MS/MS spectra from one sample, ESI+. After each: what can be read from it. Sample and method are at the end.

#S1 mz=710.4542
710.451 ... 1000 C31H68NO16+ precursor;
694.423 ... 75;
693.420 ... 184 C31H65O16+ (NH3 lost);
608.317 ... 50;
385.252 ... 44 C28H33O+;
353.112 ... 47;
177.116 ... 83;
133.088 ... 123;
103.074 ... 119 C5H11O2+;
89.059 ... 62 C4H9O2+
Assignment: Tentative composition C31H68NO16+. It comes off at 188 s.

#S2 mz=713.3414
713.343 ... 1000 C37H45N8O7+ precursor;
687.349 ... 60;
686.351 ... 107;
685.351 ... 230;
614.308 ... 58 C33H40N7O5+ (C4H5NO2 lost);
381.188 ... 81;
284.138 ... 133 C16H18N3O2+;
262.126 ... 51;
256.141 ... 125;
159.091 ... 233 C10H11N2+
Assignment: Ion C37H45N8O7+, likely [M+H]+ of C37H44N8O7; structure open. A better scan would help confirm this. It comes off at 235 s.
Possible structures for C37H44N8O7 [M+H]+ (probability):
- CC1NC(=O)CNC(=O)CNC(=O)C(Cc2ccccc2)NC(=O)C(Cc2c[nH]c3ccccc23)NC(=O)C2CCCN2C(=O)C2CCCN2C1=O (in silico): 19%
- other: 81%

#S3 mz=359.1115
359.111 ... 1000 C19H19O7+ precursor;
346.112 ... 29;
345.095 ... 44 C18H17O7+ (CH2 lost);
344.087 ... 171;
343.080 ... 55 C18H15O7+ (CH4 lost);
343.054 ... 30;
326.078 ... 141;
299.084 ... 52;
298.083 ... 182;
163.080 ... 42
Assignment: Ion C19H19O7+, likely [M+H]+ of C19H18O7; structure open. It comes off at 239 s.
Possible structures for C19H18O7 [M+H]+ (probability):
- COc1cc(OC)c2c(=O)c(O)c(-c3ccc(OC)c(OC)c3)oc2c1: 13%
- COc1cc(OC)c2c(=O)c(O)c(-c3cccc(OC)c3OC)oc2c1: 3%
- other: 84%

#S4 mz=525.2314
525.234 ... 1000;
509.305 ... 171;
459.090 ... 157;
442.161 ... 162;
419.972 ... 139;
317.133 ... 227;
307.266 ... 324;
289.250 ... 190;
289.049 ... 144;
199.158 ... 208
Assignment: Tentative composition C24H38NaO11+. A better scan would help confirm this. It comes off at 192 s.

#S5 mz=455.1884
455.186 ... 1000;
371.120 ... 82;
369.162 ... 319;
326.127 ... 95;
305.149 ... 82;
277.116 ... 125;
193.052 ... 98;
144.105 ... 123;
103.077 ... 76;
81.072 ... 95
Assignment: Tentative composition C20H32NaO10+. A better scan would help confirm this. It comes off at 186 s.

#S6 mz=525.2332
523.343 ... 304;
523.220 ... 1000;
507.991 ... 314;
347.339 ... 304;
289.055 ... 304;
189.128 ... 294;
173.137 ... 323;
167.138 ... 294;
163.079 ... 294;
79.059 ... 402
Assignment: Tentative composition C24H38NaO11+. A better scan would help confirm this. It comes off at 190 s.

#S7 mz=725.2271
725.230 ... 184 C33H41O18+ precursor;
557.210 ... 72;
420.129 ... 190;
419.134 ... 1000;
404.112 ... 146;
401.190 ... 65 C30H25O+;
395.174 ... 72;
390.096 ... 65;
389.093 ... 286;
346.059 ... 90
Assignment: Tentative composition C33H41O18+. A better scan would help confirm this. It comes off at 245 s.
Possible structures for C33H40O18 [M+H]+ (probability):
- Natsudaidain 3-(4-O-3-hydroxy-3-methylglutaroylglucoside), COc1ccc(-c2oc3c(OC)c(OC)c(OC)c(OC)c3c(=O)c2OC2OC(CO)C(OC(=O)CC(C)(O)CC(=O)O)C(O)C2O)cc1OC: 14%
- COc1ccc(-c2oc3c(OC)c(OC)c(OC)c(OC)c3c(=O)c2OC2OC(COC(=O)CC(C)(O)CC(=O)O)C(O)C(O)C2O)cc1OC: 5%
- other: 81%

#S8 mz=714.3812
714.382 ... 1000 C35H52N7O9+ precursor;
696.383 ... 309;
554.236 ... 123;
518.257 ... 369;
360.188 ... 312;
311.148 ... 136;
198.128 ... 146 C14H16N+;
197.128 ... 189 C10H17N2O2+;
169.133 ... 266 C9H17N2O+;
119.049 ... 179 C8H7O+
Assignment: Tentative composition C35H52N7O9+. A better scan would help confirm this. It comes off at 212 s.

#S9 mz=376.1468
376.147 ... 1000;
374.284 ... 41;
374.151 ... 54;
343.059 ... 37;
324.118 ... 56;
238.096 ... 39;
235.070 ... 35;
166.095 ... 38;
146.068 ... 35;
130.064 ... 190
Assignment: No annotation. It comes off at 234 s.

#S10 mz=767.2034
433.129 ... 118;
323.262 ... 91;
318.065 ... 250;
317.066 ... 1000 C16H13O7+;
285.035 ... 91;
272.083 ... 157;
271.073 ... 98 C19H11O2+;
145.048 ... 316 C6H9O4+;
127.040 ... 343;
103.034 ... 93
Assignment: Tentative composition C34H39O20+. It comes off at 197 s.

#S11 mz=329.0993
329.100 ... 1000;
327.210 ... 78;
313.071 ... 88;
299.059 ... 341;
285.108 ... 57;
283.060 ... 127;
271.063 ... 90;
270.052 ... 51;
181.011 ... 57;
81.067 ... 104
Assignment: Tentative composition C18H17O6+. It comes off at 245 s.

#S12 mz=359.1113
359.112 ... 1000 C19H19O7+ precursor;
345.094 ... 61 C18H17O7+ (CH2 lost);
344.085 ... 209;
343.079 ... 94 C18H15O7+ (CH4 lost);
329.067 ... 61 C17H13O7+ (C2H6 lost);
326.077 ... 333;
298.085 ... 141;
211.074 ... 49 C14H11O2+ (C5H8O5 lost);
206.106 ... 43;
162.071 ... 58
Assignment: Ion C19H19O7+, likely [M+H]+ of C19H18O7; structure open. Likely class: Flavonoids. It comes off at 237 s.

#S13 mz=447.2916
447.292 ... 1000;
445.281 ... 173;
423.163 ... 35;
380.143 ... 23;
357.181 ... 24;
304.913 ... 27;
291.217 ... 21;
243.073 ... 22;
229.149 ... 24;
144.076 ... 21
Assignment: Tentative composition C21H44NaO8+. Another ion of the same compound would help confirm this. It comes off at 258 s.

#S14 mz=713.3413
713.341 ... 1000 C37H45N8O7+ precursor;
686.354 ... 118;
685.350 ... 271;
642.309 ... 84;
528.260 ... 43;
381.194 ... 109;
353.201 ... 45;
284.137 ... 114 C16H18N3O2+;
256.141 ... 141;
159.093 ... 164
Assignment: Ion C37H45N8O7+, likely [M+H]+ of C37H44N8O7; structure open. It comes off at 234 s.
Possible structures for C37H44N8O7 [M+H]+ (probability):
- CC1NC(=O)CNC(=O)CNC(=O)C(Cc2ccccc2)NC(=O)C(Cc2c[nH]c3ccccc23)NC(=O)C2CCCN2C(=O)C2CCCN2C1=O (in silico): 21%
- other: 79%

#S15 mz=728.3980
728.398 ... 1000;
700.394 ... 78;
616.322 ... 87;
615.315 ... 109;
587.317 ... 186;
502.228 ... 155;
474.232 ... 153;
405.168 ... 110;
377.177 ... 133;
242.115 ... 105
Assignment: Tentative composition C36H54N7O9+. It comes off at 232 s.
Possible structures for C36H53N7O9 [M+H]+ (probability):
- CC(C)CC1NC(=O)C(Cc2ccc(O)cc2)NC(=O)CNC(=O)C(CO)NC(=O)C2CCCN2C(=O)C2CCCN2C(=O)C(CC(C)C)NC1=O: 14%
- other: 86%

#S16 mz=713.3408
713.341 ... 1000 C37H45N8O7+ precursor;
686.346 ... 222;
685.351 ... 350;
643.306 ... 122;
588.291 ... 107;
305.162 ... 108;
284.138 ... 178 C16H18N3O2+;
256.143 ... 165 C15H18N3O+;
159.091 ... 193 C10H11N2+;
125.066 ... 142
Assignment: Ion C37H45N8O7+, likely [M+H]+ of C37H44N8O7; structure open. A better scan would help confirm this. It comes off at 233 s.
Possible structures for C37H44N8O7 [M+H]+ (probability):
- CC1NC(=O)CNC(=O)CNC(=O)C(Cc2ccccc2)NC(=O)C(Cc2c[nH]c3ccccc23)NC(=O)C2CCCN2C(=O)C2CCCN2C1=O (in silico): 19%
- other: 81%

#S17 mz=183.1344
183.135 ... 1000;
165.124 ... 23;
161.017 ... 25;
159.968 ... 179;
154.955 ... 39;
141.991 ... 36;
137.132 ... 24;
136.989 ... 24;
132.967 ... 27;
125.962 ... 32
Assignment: Composition C9H20NaO2+; not identified further. Another ion of the same compound would help confirm this. It comes off at 197 s.

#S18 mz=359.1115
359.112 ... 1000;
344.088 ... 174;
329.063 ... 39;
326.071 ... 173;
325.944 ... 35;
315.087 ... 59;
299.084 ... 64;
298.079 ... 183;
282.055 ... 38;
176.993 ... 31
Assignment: Ion C19H19O7+, likely [M+H]+ of C19H18O7; structure open. It comes off at 243 s.

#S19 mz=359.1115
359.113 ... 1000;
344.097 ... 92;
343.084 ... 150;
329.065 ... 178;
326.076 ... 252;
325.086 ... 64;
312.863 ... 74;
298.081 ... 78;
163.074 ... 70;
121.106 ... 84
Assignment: Tentative composition C19H19O7+. It comes off at 250 s.

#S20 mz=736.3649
736.363 ... 1000 C35H51N7NaO9+ precursor;
692.348 ... 146;
542.265 ... 76;
428.058 ... 68;
389.990 ... 91;
376.665 ... 74;
315.096 ... 65;
293.133 ... 67;
219.105 ... 95 C5H16N4NaO4+;
151.070 ... 72
Assignment: Ion C35H51N7NaO9+, likely [M+Na]+ of C35H51N7O9; structure open. Another ion of the same compound would help confirm this. It comes off at 217 s.

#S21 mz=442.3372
427.312 ... 195;
426.318 ... 249;
425.305 ... 1000 C21H45O8+ (NH3 lost);
371.010 ... 188;
339.084 ... 138;
251.183 ... 287 C12H27O5+ (C9H21NO3 lost);
240.089 ... 111;
233.168 ... 169;
175.133 ... 579 C9H19O3+;
117.089 ... 571
Assignment: [M+NH4]+ of C21H44O8; a weak lead is PPG (7), CC(O)COC(C)COC(C)COC(C)COC(C)COC(C)COC(C)CO or something close to it. It comes off at 253 s.
Possible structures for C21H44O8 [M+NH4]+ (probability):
- PPG (7), CC(O)COC(C)COC(C)COC(C)COC(C)COC(C)COC(C)CO: 43%
- other: 57%

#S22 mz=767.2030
765.252 ... 58;
318.075 ... 83;
317.066 ... 1000 C16H13O7+;
289.094 ... 76;
271.075 ... 60 C19H11O2+;
187.060 ... 165 C8H11O5+;
163.054 ... 73 C13H7+;
145.047 ... 124;
127.039 ... 148 C6H7O3+;
97.028 ... 81 C5H5O2+
Assignment: Tentative composition C34H39O20+. It comes off at 198 s.

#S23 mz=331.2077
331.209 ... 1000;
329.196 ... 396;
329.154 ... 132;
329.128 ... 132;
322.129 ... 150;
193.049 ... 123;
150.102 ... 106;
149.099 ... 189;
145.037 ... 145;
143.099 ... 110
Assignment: Tentative composition C15H32NaO6+. Another ion of the same compound would help confirm this. It comes off at 188 s.

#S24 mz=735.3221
735.323 ... 1000 C37H44N8NaO7+ precursor;
733.343 ... 40;
715.349 ... 50;
714.349 ... 50;
708.324 ... 32;
707.327 ... 106 C36H44N8NaO6+ (CO lost);
522.257 ... 30;
383.677 ... 84;
376.150 ... 34;
375.179 ... 66
Assignment: [M+Na]+ of C37H44N8O7; a weak lead is Citrusin II, CC1NC(=O)C2CCCN2C(=O)CNC(=O)CNC(=O)C(Cc2c[nH]c3ccccc23)NC(=O)C(Cc2ccccc2)NC(=O)C2CCCN2C1=O or something close to it. A better scan would help confirm this. It comes off at 234 s.

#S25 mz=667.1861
665.201 ... 135;
376.678 ... 105;
362.093 ... 267;
361.091 ... 1000 C18H17O8+;
326.123 ... 99;
297.065 ... 126;
285.122 ... 126;
272.066 ... 117;
271.125 ... 90;
231.086 ... 87 C10H15O6+
Assignment: Tentative composition C30H35O17+. It comes off at 215 s.

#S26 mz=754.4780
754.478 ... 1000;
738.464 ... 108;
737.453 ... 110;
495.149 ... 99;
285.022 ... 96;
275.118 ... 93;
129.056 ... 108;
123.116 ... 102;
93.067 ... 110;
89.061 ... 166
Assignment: Tentative composition C33H72NO17+. A better scan would help confirm this. It comes off at 194 s.

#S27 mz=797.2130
781.482 ... 78;
349.086 ... 163 C24H13O3+;
348.077 ... 235;
347.075 ... 1000 C17H15O8+;
332.053 ... 128;
331.050 ... 84 C9H15O13+;
145.049 ... 141 C6H9O4+;
133.082 ... 152;
127.038 ... 309 C6H7O3+;
103.039 ... 81 C4H7O3+
Assignment: Tentative composition C35H41O21+. It comes off at 200 s.

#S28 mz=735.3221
735.324 ... 1000 C37H44N8NaO7+ precursor;
732.323 ... 43;
731.338 ... 40;
716.342 ... 30;
715.346 ... 46;
714.350 ... 65;
708.328 ... 39;
707.331 ... 143 C36H44N8NaO6+ (CO lost);
383.676 ... 32;
376.148 ... 80
Assignment: [M+Na]+ of C37H44N8O7; a weak lead is Citrusin II, CC1NC(=O)C2CCCN2C(=O)CNC(=O)CNC(=O)C(Cc2c[nH]c3ccccc23)NC(=O)C(Cc2ccccc2)NC(=O)C2CCCN2C1=O or something close to it. A better scan would help confirm this. It comes off at 235 s.

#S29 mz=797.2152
793.381 ... 88;
519.153 ... 100 C18H31O17+;
388.971 ... 104;
348.074 ... 204;
347.075 ... 1000 C17H15O8+;
332.042 ... 81;
327.225 ... 79;
317.024 ... 83;
289.084 ... 106 C19H13O3+;
127.035 ... 145
Assignment: Tentative composition C35H41O21+. A better scan would help confirm this. It comes off at 209 s.

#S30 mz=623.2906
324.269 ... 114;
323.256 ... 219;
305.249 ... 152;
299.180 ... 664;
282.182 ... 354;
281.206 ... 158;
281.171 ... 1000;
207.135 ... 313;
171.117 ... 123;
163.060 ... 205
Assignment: No annotation. It comes off at 215 s.

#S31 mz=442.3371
442.337 ... 153 C21H48NO8+ precursor;
427.326 ... 61;
426.312 ... 120;
425.311 ... 1000 C21H45O8+ (NH3 lost);
291.212 ... 118;
252.103 ... 50;
251.192 ... 87;
233.172 ... 264 C12H25O4+;
175.130 ... 523;
117.090 ... 393 C6H13O2+
Assignment: Tentative composition C21H48NO8+. Another ion of the same compound would help confirm this. It comes off at 254 s.

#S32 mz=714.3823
714.379 ... 1000 C35H52N7O9+ precursor;
696.370 ... 117 C35H50N7O8+ (H2O lost);
686.383 ... 145 C34H52N7O8+ (CO lost);
519.266 ... 96;
518.267 ... 140;
500.250 ... 66 C25H34N5O6+;
360.195 ... 98;
235.148 ... 98;
197.123 ... 164 C5H17N4O4+;
169.132 ... 245 C9H17N2O+
Assignment: Tentative composition C35H52N7O9+. It comes off at 214 s.
Possible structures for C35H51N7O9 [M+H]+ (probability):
- CCC(C)C1N=C(O)C(Cc2ccccc2)N=C(O)C2CCCN2C(=O)C(C(C)O)N=C(O)C2CCCN2C(=O)C(CO)N=C(O)C(C)N=C1O: 7%
- CC1NC(=O)C2CCCN2C(=O)C(CO)NC(=O)C(C(C)C)NC(=O)C(C(C)C)NC(=O)C2CCCN2C(=O)C(Cc2ccc(O)cc2)NC1=O (in silico): 3%
- other: 90%

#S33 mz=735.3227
735.322 ... 1000 C37H44N8NaO7+ precursor;
714.342 ... 62;
708.337 ... 42;
707.330 ... 119 C36H44N8NaO6+ (CO lost);
686.349 ... 41;
673.286 ... 38;
636.281 ... 34;
446.223 ... 58;
380.109 ... 34;
344.111 ... 46
Assignment: [M+Na]+ of C37H44N8O7; a weak lead is Citrusin II, CC1NC(=O)C2CCCN2C(=O)CNC(=O)CNC(=O)C(Cc2c[nH]c3ccccc23)NC(=O)C(Cc2ccccc2)NC(=O)C2CCCN2C1=O or something close to it. A better scan would help confirm this. It comes off at 236 s.

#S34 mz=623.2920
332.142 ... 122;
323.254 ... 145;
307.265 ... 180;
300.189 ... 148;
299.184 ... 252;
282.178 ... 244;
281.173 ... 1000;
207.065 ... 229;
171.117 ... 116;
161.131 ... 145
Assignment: Losses from the precursor: C12H20O10 to 299.184. Low-mass fragments fit 171.117 C13H15+. It comes off at 214 s.

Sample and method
Organism or sample type: Citrus sinensis
Instrument: maXis 4G
Study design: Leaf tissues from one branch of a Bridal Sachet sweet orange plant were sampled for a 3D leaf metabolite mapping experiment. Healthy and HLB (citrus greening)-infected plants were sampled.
Material: leaf
Extract: ethanol (100%)
Title: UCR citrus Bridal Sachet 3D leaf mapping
